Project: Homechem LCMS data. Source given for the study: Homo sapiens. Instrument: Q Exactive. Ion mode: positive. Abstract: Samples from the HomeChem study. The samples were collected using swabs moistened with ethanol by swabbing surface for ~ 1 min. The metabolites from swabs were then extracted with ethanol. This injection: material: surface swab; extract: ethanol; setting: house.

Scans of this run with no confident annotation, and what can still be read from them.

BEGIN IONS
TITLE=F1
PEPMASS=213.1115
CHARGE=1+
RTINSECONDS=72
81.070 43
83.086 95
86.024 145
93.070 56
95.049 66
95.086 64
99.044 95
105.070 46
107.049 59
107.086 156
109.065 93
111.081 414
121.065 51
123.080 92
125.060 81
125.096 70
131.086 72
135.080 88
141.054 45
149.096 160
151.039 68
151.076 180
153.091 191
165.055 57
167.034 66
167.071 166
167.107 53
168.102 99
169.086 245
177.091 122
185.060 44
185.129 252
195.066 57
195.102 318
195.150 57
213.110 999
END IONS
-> Mass differences fit H2O to 195.102, 2 H2O to 177.091, C2H4O2 to 153.091, CH2O2 + H2O to 149.096. Fragments with one fitting formula: 167.071 C9H11O3+, 149.096 C10H13O+, 135.080 C9H11O+, 125.060 C7H9O2+, 121.065 C8H9O+, 111.081 C7H11O+, 109.065 C7H9O+, 107.086 C8H11+, 107.049 C7H7O+, 105.070 C8H9+, 99.044 C5H7O2+, 95.086 C7H11+, 95.049 C6H7O+, 93.070 C7H9+, 83.086 C6H11+, 81.070 C6H9+.

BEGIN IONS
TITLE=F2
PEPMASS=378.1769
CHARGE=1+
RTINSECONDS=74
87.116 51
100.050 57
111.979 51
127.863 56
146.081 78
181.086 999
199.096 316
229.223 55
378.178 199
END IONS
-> Ion formula probably C16H28NO9+. (p = 0.89).
Fragment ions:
146.081 C6H12NO3+
181.086 C10H13O3+
199.096 C10H15O4+
378.178 precursor

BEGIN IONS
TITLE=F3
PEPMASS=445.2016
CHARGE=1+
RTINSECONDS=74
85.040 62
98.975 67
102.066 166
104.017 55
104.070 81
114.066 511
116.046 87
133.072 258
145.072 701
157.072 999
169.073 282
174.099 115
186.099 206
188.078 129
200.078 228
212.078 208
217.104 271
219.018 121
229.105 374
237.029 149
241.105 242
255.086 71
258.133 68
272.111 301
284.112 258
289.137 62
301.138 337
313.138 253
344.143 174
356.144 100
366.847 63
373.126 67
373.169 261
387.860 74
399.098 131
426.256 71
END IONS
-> Fragments with one fitting formula: 114.066 C4H8N3O+, 104.070 C4H10NO2+, 102.066 C3H8N3O+, 85.040 C3H5N2O+. Ranked ion formulas (unconfirmed): C19H30N6NaO3S+, score 0.18.
